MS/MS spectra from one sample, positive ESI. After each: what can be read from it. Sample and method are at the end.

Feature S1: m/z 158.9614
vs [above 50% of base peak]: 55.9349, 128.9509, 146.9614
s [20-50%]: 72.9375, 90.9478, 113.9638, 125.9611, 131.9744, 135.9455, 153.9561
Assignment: Reads as inorganic or metal-containing ion. Confidence 0.80. Elutes at 0.0 min.

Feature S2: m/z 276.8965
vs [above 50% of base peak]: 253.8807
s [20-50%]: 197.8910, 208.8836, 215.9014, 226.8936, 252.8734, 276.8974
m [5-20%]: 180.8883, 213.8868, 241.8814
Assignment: Reads as inorganic or metal-containing ion. Confidence 0.80. Elutes at 0.0 min.

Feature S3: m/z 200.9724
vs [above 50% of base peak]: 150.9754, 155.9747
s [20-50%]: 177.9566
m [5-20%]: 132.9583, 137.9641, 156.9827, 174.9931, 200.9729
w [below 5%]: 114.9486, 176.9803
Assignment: Reads as inorganic or metal-containing ion. Confidence 0.80. Elutes at 0.0 min.

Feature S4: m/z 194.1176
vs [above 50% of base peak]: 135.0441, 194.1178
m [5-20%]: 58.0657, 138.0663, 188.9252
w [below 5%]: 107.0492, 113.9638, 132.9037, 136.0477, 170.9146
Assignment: Tentatively (4-carboxyphenyl)methyl-trimethylazanium, C[N+](C)(C)Cc1ccc(C(=O)O)cc1 (C11H16NO2, [M]+). A better scan would help confirm this. Confidence 0.62. Elutes at 0.0 min.
Possible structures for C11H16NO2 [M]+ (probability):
- (4-carboxyphenyl)methyl-trimethylazanium, C[N+](C)(C)Cc1ccc(C(=O)O)cc1, p=0.62
- (3-carboxyphenyl)methyl-trimethylazanium, C[N+](C)(C)Cc1cccc(C(=O)O)c1, p=0.03
- other, p=0.35
Annotated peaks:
- 58.0657: C3H8N+ loss of C8H8O2
- 107.0492: C7H7O+ loss of C4H9NO
- 135.0441: C8H7O2+ loss of C3H9N
- 194.1178: C11H16NO2+ (precursor)

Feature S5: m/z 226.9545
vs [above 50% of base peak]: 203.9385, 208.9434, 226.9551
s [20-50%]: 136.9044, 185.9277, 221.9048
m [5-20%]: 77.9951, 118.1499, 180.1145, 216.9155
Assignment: Reads as inorganic or metal-containing ion. Confidence 0.80. Elutes at 0.1 min.

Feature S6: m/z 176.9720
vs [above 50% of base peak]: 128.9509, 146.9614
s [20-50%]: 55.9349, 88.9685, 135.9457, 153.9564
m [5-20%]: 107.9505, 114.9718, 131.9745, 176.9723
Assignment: Reads as inorganic or metal-containing ion. Confidence 0.80. Elutes at 0.1 min.

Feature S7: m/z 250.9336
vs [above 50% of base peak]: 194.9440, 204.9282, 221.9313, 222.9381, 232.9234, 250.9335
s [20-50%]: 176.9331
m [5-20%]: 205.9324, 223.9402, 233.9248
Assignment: Reads as inorganic or metal-containing ion. Confidence 0.80. Elutes at 0.2 min.

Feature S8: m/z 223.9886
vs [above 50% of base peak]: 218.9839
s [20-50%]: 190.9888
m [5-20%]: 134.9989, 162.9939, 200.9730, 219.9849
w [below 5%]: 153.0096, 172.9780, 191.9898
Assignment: Reads as metal adduct ion. Confidence 0.58. Elutes at 0.2 min.

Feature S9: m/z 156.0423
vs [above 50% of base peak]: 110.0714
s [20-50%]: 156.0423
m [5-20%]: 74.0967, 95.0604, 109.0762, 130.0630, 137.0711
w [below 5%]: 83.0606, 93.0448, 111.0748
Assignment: Unknown. Elutes at 0.2 min.

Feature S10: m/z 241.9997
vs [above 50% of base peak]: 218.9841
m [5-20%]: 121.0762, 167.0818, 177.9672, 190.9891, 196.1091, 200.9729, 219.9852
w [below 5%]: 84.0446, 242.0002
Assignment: Reads as inorganic or metal-containing ion. Confidence 0.80. Elutes at 0.2 min.

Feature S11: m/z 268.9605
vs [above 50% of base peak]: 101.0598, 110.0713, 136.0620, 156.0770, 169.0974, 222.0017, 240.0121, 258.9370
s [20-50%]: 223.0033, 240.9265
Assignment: Unknown. Elutes at 0.2 min.

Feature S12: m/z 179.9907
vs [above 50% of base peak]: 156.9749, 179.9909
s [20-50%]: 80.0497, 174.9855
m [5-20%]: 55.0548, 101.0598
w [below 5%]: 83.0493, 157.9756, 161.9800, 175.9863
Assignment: Reads as inorganic or metal-containing ion. A better scan would help confirm this. Confidence 0.78. Elutes at 0.3 min.

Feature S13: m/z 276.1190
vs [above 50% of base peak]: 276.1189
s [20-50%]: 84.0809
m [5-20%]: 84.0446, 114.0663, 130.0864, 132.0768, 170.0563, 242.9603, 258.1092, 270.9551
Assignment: Tentative composition C10H18N3O6+. The call may need more than this one scan. Confidence 0.64. Elutes at 0.3 min.
Annotated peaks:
- 84.0446: C4H6NO+ loss of C6H12N2O5
- 84.0809: C5H10N+ loss of C5H8N2O6
- 114.0663: C4H8N3O+ loss of C6H10O5
- 130.0864: C6H12NO2+ loss of C4H6N2O4
- 132.0768: C4H10N3O2+ loss of C6H8O4
- 170.0563: C6H8N3O3+ loss of C4H10O3
- 258.1092: C10H16N3O5+ loss of H2O
- 276.1189: C10H18N3O6+ (precursor)

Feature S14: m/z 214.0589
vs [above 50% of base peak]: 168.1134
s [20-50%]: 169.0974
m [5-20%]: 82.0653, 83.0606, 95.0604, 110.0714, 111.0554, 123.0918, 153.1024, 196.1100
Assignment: Likely formula C6H13N3O3 ([M+K]+, ion C6H13KN3O3+). Some main peaks are unassigned, so the spectrum may be mixed. Elutes at 0.3 min.

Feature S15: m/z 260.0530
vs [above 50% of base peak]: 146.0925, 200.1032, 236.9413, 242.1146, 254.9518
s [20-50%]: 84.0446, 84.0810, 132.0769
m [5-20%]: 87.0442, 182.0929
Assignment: Tentative composition C11H11NNaO5+. Another ion of the same compound would help confirm this. Elutes at 0.3 min.

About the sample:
Species: Homo sapiens
MS platform: Q Exactive
Method: C18 RP-UHPLC Q Exactive positive
Material: feces
Title: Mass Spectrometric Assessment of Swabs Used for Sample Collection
Tags: Swab, metabolomics, GNPS, feces
MassIVE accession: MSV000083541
